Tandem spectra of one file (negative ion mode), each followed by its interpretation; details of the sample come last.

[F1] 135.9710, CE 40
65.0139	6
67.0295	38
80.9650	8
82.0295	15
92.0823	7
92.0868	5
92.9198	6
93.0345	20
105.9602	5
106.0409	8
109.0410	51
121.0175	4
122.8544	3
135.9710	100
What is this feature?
Ion formula probably C2H2NO4S-. This scan alone may not settle the call. Some main peaks are unassigned, so the spectrum may be mixed. tR 602 s.

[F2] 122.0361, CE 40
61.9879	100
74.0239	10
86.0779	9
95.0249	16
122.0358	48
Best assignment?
Ion formula probably C5H4N3O-. tR 603 s.

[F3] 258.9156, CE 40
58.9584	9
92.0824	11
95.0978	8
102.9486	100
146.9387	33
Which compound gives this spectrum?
Reads as inorganic or metal-containing ion. tR 604 s.

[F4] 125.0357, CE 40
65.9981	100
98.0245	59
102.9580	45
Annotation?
C5H5N2O2-; most likely C5H6N2O2 as [M-H]-. No structure assigned. tR 605 s.
Assigned peaks: 65.9981 C3NO- (C2H5NO lost); 98.0245 C4H4NO2- (HCN lost)

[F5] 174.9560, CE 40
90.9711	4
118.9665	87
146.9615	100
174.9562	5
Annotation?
Probably not a sample metabolite as such: calcium adduct ion, CaC3H3O6-. tR 606 s.

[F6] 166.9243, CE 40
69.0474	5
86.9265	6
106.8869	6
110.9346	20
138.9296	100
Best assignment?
Reads as inorganic or metal-containing ion. tR 606 s.

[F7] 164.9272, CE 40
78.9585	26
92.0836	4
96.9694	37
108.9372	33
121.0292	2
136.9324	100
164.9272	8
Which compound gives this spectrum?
Reads as inorganic or metal-containing ion. tR 606 s.

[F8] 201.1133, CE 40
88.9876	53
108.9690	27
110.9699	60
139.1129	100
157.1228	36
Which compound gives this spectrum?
C10H17O4-; most likely C10H18O4 as [M-H]-. No structure assigned. Class: Fatty Acyls. The spectrum may be mixed. tR 607 s.
Assigned peaks: 88.9876 C2HO4-; 139.1129 C9H15O- (CH2O3 lost); 157.1228 C9H17O2- (CO2 lost)

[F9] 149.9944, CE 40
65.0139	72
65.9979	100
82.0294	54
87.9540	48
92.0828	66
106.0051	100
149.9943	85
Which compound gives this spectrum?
Ion formula probably C5N3O3-. tR 607 s.

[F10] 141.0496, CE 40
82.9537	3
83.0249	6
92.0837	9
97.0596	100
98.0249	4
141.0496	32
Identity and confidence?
Precursor loses CO2 to 97.0596. No confident formula. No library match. The spectrum may be mixed. tR 609 s.

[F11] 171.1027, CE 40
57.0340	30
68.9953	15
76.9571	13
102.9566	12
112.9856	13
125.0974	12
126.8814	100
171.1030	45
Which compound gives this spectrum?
Ion formula C9H15O3-; adduct and structure open. This scan alone may not settle the call. Some main peaks are unassigned, so the spectrum may be mixed. The spectrum may be mixed. tR 610 s.

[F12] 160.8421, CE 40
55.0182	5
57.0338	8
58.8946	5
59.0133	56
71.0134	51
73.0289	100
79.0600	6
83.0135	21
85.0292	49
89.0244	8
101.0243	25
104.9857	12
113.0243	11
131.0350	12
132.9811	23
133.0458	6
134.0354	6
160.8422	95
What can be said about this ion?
No confident formula. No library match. The spectrum may be mixed. tR 612 s.

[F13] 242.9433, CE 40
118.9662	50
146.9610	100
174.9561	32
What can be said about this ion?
Reads as inorganic or metal-containing ion. tR 612 s.

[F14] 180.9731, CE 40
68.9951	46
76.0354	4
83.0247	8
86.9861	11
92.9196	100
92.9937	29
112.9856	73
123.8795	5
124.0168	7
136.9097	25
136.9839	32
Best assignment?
Ion formula C3HF3NaO4-; adduct and structure open. Class: Carboxylic acids and derivatives. Another ion of the same compound would help confirm this. tR 613 s.
Assigned peaks: 68.9951 CF3-; 86.9861 CHFNaO2- (C2F2O2 lost); 112.9856 C2F3O2- (CHNaO2 lost); 136.9839 C2HF3NaO2- (CO2 lost)

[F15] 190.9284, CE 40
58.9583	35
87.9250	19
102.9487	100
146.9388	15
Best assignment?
Reads as inorganic or metal-containing ion. tR 613 s.

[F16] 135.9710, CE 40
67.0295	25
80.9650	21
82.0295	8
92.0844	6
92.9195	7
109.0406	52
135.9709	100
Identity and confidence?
C2H2NO4S-; most likely C2H3NO4S as [M-H]-. No structure assigned. tR 613 s.

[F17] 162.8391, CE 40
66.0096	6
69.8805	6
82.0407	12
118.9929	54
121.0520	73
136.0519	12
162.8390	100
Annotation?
No confident formula. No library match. The spectrum may be mixed. tR 615 s.

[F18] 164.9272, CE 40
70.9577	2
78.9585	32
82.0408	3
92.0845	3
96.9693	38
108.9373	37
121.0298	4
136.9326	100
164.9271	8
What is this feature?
Reads as inorganic or metal-containing ion. tR 618 s.

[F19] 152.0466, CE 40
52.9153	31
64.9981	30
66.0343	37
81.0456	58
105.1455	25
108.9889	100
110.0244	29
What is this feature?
Ion formula probably C6H6N3O2-. Some main peaks are unassigned, so the spectrum may be mixed. tR 618 s.

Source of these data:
Organism: Canis lupus familiaris
Acquired on: Thermo Q Exactive Orbitrap
Study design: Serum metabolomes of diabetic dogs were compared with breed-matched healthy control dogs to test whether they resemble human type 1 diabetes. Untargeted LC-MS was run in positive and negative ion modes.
Material: serum
Sample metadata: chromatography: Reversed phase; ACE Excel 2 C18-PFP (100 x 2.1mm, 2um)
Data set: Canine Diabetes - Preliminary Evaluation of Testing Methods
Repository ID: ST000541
